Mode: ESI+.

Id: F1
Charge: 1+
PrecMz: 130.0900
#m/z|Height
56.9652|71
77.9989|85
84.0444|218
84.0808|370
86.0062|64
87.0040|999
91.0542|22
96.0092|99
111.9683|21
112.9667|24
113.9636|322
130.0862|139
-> Unassigned. Observed at 442 s.

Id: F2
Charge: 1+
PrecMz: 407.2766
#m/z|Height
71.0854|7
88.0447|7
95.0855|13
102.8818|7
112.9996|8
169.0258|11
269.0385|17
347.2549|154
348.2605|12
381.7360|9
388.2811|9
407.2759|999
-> Ion formula probably C22H40NaO5+. Estimated probability 0.76. Observed at 442 s.
Fragment ions: 71.0854 C5H11+; 95.0855 C7H11+; 347.2549 C20H36NaO3+ (C2H4O2 lost); 407.2759 precursor

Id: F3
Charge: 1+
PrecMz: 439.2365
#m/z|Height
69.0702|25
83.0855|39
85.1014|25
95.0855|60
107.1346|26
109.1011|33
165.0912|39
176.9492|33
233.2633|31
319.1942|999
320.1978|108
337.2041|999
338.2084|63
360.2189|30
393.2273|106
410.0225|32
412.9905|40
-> Small ions: 95.0855 C7H11+. Tentative formulas, best first: C21H35N4O4S+ (76% of fragment height). Observed at 442 s.

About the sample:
Source given for the study: C57BL/6N
Instrument: Q Exactive
Extract: methanol-water (1:1)
Material: control food
Time: pre sleep deprivation
Latitude and longitude as deposited: 42.06 N, 87.67 W
Method: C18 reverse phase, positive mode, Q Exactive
Data set: ONR Primary - Stool
Tags: sleep, GNPS, ONR, Stool, Metabolomics
